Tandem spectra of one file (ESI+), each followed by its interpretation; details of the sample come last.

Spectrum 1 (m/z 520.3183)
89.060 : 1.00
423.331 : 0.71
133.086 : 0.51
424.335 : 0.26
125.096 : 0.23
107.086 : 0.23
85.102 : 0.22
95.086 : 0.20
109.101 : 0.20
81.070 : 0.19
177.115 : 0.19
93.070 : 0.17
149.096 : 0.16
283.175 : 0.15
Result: By mass alone: 133.086 C6H13O3+, 125.096 C8H13O+, 109.101 C8H13+, 107.086 C8H11+, 95.086 C7H11+, 93.070 C7H9+, 89.060 C4H9O2+, 85.102 C6H13+, 81.070 C6H9+. Often a marker: 133.086 (polyethylene glycol unit), 89.060 (polyethylene glycol unit); isomers are possible. RT = 297 s

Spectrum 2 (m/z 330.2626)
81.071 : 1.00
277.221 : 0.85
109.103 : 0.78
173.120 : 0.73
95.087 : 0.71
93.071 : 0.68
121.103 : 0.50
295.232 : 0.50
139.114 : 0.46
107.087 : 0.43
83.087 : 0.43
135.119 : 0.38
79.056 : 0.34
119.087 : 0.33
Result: Ion formula C18H36NO4+; adduct and structure open. A better scan would help confirm this. Much of the strong signal is not assigned to this ion. RT = 297 s

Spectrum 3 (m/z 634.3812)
227.127 : 1.00 <C12H19O4+>
125.096 : 0.70 <C8H13O+>
189.112 : 0.69 <C9H17O4+>
429.248 : 0.57 <C22H37O8+>
411.237 : 0.50 <C22H35O7+>
241.143 : 0.47 <C13H21O4+>
97.102 : 0.42 <C7H13+>
89.060 : 0.37 <C4H9O2+>
415.232 : 0.36 <C21H35O8+>
581.330 : 0.32
599.341 : 0.30 <C31H51O11+ loss of H2O + NH3>
203.127 : 0.28 <C10H19O4+>
107.086 : 0.27 <C8H11+>
121.101 : 0.24 <C9H13+>
Result: Tentative composition C31H56NO12+. RT = 300 s

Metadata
Source: Homo sapiens
Acquired on: Q Exactive
Preparation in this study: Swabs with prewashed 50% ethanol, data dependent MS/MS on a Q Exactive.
Run details: material: skin or object surface swab; extract: 50% ethanol swab
Title: MS Group 4 Person 4.1 through 4.4
MassIVE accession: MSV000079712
